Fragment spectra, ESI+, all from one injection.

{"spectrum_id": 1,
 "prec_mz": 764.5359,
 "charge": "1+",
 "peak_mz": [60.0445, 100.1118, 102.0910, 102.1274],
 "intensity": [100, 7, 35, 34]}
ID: Small ions: 102.1274 C6H16N+, 102.0910 C5H12NO+, 100.1118 C6H14N+, 60.0445 C2H6NO+. It comes off at 1136 s.

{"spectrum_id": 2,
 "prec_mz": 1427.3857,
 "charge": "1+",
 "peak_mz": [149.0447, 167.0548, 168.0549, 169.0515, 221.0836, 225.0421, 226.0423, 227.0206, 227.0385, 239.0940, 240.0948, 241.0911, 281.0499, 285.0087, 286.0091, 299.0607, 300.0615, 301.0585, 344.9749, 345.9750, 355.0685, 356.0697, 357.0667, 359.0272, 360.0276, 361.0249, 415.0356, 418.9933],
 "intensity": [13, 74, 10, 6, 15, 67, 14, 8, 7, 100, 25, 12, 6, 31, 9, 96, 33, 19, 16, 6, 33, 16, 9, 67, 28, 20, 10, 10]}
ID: Reads as siloxane background ion. Estimated probability 0.95. It comes off at 1136 s.

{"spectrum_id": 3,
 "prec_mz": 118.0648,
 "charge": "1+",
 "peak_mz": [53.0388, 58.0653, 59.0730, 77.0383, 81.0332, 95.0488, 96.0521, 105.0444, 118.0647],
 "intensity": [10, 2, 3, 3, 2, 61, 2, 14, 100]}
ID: Ion formula probably C8H8N+. It comes off at 1118 s.

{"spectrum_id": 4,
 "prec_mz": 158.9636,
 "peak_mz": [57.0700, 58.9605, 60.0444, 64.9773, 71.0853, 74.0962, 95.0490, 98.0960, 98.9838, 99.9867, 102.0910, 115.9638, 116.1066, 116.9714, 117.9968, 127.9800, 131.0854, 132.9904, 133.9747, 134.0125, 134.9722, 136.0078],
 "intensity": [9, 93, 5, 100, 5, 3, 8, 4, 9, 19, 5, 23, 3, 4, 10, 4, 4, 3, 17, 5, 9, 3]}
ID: No annotation. It comes off at 1126 s.

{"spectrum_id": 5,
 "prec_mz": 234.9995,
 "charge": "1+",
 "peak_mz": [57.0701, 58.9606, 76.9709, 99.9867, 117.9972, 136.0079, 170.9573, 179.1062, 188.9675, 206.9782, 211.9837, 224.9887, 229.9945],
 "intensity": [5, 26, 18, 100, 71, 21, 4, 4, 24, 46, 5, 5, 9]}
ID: Reads as inorganic or metal-containing ion. Estimated probability 0.80. It comes off at 1126 s.

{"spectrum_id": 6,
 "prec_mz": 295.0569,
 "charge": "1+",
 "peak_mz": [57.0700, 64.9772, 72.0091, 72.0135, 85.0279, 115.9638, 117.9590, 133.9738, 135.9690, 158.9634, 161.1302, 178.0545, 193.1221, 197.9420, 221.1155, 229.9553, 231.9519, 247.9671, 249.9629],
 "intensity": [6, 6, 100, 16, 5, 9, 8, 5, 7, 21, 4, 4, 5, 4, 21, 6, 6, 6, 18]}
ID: Small ions: 85.0279 C4H5O2+, 57.0700 C4H9+. It comes off at 1111 s.

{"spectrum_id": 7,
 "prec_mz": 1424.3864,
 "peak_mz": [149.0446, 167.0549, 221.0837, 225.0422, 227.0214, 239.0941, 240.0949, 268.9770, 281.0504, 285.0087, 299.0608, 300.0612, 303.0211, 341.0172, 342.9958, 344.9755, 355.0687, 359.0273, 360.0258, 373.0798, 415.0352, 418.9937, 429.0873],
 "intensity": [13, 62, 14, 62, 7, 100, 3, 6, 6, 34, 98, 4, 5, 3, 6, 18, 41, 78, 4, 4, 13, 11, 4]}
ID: Reads as siloxane background ion. Estimated probability 0.95. It comes off at 1129 s.

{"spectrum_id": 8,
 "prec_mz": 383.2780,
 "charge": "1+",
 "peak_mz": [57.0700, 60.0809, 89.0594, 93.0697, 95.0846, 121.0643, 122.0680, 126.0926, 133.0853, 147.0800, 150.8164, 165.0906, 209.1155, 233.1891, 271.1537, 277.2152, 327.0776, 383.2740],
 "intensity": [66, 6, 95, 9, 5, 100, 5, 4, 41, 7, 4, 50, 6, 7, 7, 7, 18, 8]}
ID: Likely Triton X-45(n=4), CC(C)(C)CC(C)(C)c1ccc(OCCOCCOCCOCCO)cc1 (C22H38O5, [M+H]+). Likely class: Benzene and substituted derivatives. Estimated probability 0.75. It comes off at 1112 s.
Peaks: 57.0700: C4H9+; 93.0697: C7H9+; 95.0846: C7H11+; 121.0643: C8H9O+; 147.0800: C10H11O+; 165.0906: C10H13O2+; 233.1891: C16H25O+; 271.1537: C14H23O5+; 277.2152: C18H29O2+; 383.2740: C22H39O5+ precursor
Candidates for C22H38O5 [M+H]+, with the chance of each: Triton X-45(n=4), CC(C)(C)CC(C)(C)c1ccc(OCCOCCOCCOCCO)cc1, p=75%; none of these, p=25%

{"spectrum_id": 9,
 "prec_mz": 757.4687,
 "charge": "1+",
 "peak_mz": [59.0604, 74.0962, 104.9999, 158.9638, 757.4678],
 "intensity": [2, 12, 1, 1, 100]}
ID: The ion is C38H70NaO13+. Another ion of the same compound would help confirm this. It comes off at 1124 s.

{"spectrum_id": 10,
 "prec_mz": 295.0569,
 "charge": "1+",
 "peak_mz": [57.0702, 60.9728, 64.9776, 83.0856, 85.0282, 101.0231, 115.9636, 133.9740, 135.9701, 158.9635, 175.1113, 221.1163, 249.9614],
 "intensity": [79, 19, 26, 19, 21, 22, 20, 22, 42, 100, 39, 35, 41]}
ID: Small ions: 101.0231 C4H5O3+, 85.0282 C4H5O2+, 83.0856 C6H11+, 57.0702 C4H9+. It comes off at 1132 s.

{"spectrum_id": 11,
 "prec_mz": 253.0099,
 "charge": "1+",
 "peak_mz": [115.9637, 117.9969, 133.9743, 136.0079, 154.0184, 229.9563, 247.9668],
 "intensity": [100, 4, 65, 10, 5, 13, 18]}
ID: Reads as inorganic or metal-containing ion. Estimated probability 0.80. It comes off at 1137 s.

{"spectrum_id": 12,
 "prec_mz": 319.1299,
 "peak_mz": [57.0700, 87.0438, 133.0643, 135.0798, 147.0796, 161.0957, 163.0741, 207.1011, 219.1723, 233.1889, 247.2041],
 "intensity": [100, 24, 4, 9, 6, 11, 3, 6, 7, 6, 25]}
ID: Small ions: 147.0796 C10H11O+, 135.0798 C9H11O+, 87.0438 C4H7O2+, 57.0700 C4H9+. Candidate ion formulas, none certain: C14H24O6P+ 0.33. It comes off at 1135 s.

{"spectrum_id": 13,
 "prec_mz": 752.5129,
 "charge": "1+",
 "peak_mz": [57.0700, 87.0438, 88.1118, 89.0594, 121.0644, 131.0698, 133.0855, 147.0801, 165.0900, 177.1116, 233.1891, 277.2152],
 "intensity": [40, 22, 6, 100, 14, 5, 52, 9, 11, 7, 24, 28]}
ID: Likely CC(C)(C)CC(C)(C)c1ccc(OCCOCCOCCOCCOCCOCCOCCOCCOCCOCCOCCOCCO)cc1 (C38H70O13, [M+NH4]+). Likely class: Benzene and substituted derivatives. Estimated probability 0.75. It comes off at 1134 s.
Peaks: 57.0700: C4H9+; 87.0438: C4H7O2+; 89.0594: C4H9O2+; 121.0644: C8H9O+; 131.0698: C6H11O3+; 133.0855: C6H13O3+; 147.0801: C10H11O+; 165.0900: C10H13O2+; 177.1116: C8H17O4+; 233.1891: C16H25O+; 277.2152: C18H29O2+
Candidates for C38H70O13 [M+NH4]+, with the chance of each: CC(C)(C)CC(C)(C)c1ccc(OCCOCCOCCOCCOCCOCCOCCOCCOCCOCCOCCOCCO)cc1, p=75%; CCCCCCCCc1ccc(OCCOCCOCCOCCOCCOCCOCCOCCOCCOCCOCCOCCO)cc1, p=4%; none of these, p=21%

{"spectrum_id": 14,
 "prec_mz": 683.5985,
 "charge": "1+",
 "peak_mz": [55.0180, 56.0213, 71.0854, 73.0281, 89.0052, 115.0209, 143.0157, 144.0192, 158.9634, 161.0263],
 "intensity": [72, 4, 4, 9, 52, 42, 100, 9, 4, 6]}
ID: Small ions: 73.0281 C3H5O2+, 55.0180 C3H3O+. Candidate ion formulas, none certain: C42H83O4S+ 0.12. It comes off at 1136 s.

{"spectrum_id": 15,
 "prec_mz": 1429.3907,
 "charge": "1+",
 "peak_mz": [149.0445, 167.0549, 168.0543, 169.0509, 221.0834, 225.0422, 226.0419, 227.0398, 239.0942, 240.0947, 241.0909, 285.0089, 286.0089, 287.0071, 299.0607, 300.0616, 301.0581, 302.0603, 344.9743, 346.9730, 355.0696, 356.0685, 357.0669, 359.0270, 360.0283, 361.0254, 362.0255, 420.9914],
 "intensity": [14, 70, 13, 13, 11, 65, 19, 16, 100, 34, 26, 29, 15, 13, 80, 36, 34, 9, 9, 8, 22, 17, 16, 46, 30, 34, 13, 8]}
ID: Reads as siloxane background ion. Estimated probability 0.95. It comes off at 1126 s.

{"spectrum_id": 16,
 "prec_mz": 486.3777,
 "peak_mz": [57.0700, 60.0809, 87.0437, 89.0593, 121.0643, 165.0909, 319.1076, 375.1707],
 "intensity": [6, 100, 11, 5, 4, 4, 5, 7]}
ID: Ion formula probably C27H52NO6+. The call may need more than this one scan. Estimated probability 0.56. It comes off at 1108 s.
Peaks: 57.0700: C4H9+; 87.0437: C4H7O2+; 121.0643: C8H9O+; 165.0909: C10H13O2+

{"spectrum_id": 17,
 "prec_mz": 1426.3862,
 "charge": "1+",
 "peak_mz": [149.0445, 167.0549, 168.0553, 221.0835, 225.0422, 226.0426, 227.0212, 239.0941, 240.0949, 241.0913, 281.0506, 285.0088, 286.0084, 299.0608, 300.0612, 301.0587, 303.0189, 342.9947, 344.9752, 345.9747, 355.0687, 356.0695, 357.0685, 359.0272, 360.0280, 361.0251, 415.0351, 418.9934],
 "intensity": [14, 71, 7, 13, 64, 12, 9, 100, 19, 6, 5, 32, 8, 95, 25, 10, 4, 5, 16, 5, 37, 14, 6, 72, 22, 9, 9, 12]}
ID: Reads as siloxane background ion. Estimated probability 0.95. It comes off at 1135 s.

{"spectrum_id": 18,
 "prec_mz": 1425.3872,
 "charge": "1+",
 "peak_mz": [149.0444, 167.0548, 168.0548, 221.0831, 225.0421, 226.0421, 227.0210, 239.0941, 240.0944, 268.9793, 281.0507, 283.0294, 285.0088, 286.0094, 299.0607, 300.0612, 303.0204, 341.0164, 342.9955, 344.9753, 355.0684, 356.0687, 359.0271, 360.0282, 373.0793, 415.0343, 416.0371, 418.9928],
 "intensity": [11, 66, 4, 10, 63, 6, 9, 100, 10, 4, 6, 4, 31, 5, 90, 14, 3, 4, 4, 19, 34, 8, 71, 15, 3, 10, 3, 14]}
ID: Reads as siloxane background ion. Estimated probability 0.95. It comes off at 1137 s.

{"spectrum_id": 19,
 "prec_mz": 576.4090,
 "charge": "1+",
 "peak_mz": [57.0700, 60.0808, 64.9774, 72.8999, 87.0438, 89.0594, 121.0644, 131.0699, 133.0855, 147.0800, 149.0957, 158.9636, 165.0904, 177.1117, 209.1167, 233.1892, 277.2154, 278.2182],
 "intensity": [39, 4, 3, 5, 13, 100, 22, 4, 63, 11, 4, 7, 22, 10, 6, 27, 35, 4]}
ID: [M+NH4]+ of C30H54O9; a weak lead is Anapoe-X-114, CC(C)(C)CC(C)(C)c1ccc(OCCOCCOCCOCCOCCOCCOCCOCCO)cc1 or something close to it. Estimated probability 0.52. It comes off at 1111 s.
Peaks: 57.0700: C4H9+; 87.0438: C4H7O2+; 89.0594: C4H9O2+; 121.0644: C8H9O+; 133.0855: C6H13O3+; 147.0800: C10H11O+; 165.0904: C10H13O2+; 177.1117: C8H17O4+; 209.1167: C12H17O3+; 233.1892: C16H25O+; 277.2154: C18H29O2+
Candidates for C30H54O9 [M+NH4]+, with the chance of each: Anapoe-X-114, CC(C)(C)CC(C)(C)c1ccc(OCCOCCOCCOCCOCCOCCOCCOCCO)cc1, p=38%; CCCCCCCCc1ccc(OCCOCCOCCOCCOCCOCCOCCOCCO)cc1, p=11%; none of these, p=51%

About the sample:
Sample origin: Staphylococcus aureus
MS platform: Q Exactive Plus
Sample metadata: extract: trypsin digest in MeOH/H2O 1:1; strain: SA113; material: purified lipoprotein Lpl1 tryptic digest
Project: Staphylococcus aureus lipopeptides
Keywords: Staphylococcus aureus, lipopeptides, septic arthritis
MassIVE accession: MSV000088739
